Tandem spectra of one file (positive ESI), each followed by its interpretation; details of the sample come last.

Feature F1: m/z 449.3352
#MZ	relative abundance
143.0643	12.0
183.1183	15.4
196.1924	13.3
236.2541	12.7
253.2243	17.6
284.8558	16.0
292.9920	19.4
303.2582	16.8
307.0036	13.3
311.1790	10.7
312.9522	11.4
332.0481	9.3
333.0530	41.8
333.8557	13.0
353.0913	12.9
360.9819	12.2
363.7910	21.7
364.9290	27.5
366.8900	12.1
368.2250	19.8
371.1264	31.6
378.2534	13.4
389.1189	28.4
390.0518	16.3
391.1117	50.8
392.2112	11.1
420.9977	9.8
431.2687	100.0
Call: Ion formula probably C26H45N2O4+. This scan alone may not settle the call. Much of the strong signal is not assigned to this ion. Elutes at 30.4 min.

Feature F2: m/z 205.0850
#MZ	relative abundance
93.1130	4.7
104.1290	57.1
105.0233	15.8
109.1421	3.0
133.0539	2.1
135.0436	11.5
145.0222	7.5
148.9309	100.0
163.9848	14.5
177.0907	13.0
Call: Precursor loses CO to 177.0907. Ion formula probably C12H13O3+. This scan alone may not settle the call. Much of the strong signal is not assigned to this ion. Elutes at 30.4 min.

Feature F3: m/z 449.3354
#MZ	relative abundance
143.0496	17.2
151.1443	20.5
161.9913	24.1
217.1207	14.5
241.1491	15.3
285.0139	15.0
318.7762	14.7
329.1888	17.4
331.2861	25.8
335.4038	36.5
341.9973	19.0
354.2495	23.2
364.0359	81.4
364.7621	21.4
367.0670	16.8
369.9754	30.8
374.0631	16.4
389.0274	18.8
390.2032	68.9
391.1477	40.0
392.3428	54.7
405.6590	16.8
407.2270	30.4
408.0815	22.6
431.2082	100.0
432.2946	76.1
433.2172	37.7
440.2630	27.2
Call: Ion formula probably C26H45N2O4+. This scan alone may not settle the call. Elutes at 30.5 min.

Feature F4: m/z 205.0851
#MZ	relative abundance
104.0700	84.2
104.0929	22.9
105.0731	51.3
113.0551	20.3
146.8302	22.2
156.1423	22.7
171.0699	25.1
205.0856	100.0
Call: Ion formula probably C12H13O3+. This scan alone may not settle the call. Elutes at 30.6 min.

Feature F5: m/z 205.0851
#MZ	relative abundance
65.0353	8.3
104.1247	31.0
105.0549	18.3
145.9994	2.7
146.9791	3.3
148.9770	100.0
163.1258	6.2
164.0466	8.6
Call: Ion formula probably C12H13O3+. This scan alone may not settle the call. Much of the strong signal is not assigned to this ion. Elutes at 30.6 min.

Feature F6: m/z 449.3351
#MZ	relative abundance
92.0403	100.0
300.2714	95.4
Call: Ion formula probably C26H45N2O4+. This scan alone may not settle the call. Elutes at 30.7 min.

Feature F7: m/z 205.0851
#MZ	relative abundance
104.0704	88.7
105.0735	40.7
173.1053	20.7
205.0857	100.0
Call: Ion formula probably C12H13O3+. This scan alone may not settle the call. Elutes at 30.7 min.

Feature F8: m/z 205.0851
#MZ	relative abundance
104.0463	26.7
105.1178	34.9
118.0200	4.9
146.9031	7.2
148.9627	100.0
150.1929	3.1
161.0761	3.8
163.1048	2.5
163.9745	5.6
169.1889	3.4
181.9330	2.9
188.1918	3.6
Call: Ion formula probably C12H13O3+. This scan alone may not settle the call. Much of the strong signal is not assigned to this ion. Elutes at 30.7 min.

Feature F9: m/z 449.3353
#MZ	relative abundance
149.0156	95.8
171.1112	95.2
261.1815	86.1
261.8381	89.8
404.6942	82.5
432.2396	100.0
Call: Ion formula probably C26H45N2O4+. This scan alone may not settle the call. Elutes at 30.8 min.

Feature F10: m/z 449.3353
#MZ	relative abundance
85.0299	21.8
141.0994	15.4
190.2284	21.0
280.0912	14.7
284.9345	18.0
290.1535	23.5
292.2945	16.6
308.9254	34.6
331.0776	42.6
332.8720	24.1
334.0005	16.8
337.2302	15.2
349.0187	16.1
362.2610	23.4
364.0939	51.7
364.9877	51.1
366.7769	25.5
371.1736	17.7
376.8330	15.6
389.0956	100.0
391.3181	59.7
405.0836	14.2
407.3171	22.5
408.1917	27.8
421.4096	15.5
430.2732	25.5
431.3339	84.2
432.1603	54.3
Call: Ion formula probably C26H45N2O4+. This scan alone may not settle the call. Elutes at 30.9 min.

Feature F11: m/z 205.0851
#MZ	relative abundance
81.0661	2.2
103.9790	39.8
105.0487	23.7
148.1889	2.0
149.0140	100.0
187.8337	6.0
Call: Ion formula probably C12H13O3+. This scan alone may not settle the call. Much of the strong signal is not assigned to this ion. Elutes at 30.9 min.

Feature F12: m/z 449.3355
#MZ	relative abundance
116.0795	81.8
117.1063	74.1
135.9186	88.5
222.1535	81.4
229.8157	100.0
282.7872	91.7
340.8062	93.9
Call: Ion formula probably C26H45N2O4+. This scan alone may not settle the call. Elutes at 31.0 min.

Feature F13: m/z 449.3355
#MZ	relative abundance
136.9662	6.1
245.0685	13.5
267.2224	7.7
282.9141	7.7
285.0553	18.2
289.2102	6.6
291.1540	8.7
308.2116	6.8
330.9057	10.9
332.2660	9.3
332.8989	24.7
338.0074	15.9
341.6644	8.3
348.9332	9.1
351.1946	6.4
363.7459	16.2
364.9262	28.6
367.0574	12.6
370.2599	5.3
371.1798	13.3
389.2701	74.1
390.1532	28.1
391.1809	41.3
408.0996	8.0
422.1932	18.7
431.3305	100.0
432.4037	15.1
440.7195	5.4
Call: Fragments: 389.2701 C24H37O4+, 289.2102 C14H29N2O4+. Ion formula probably C26H45N2O4+. Elutes at 31.0 min.

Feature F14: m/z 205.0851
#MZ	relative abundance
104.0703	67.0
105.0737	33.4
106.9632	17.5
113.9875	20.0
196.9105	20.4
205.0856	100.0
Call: Ion formula probably C12H13O3+. This scan alone may not settle the call. Elutes at 31.1 min.

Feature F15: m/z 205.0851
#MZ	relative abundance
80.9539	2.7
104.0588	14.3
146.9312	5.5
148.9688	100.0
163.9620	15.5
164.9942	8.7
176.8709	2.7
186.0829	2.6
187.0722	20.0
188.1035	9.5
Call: Ion formula probably C12H13O3+. This scan alone may not settle the call. Much of the strong signal is not assigned to this ion. Elutes at 31.1 min.

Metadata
Acquired on: LTQ Velos ETD
Run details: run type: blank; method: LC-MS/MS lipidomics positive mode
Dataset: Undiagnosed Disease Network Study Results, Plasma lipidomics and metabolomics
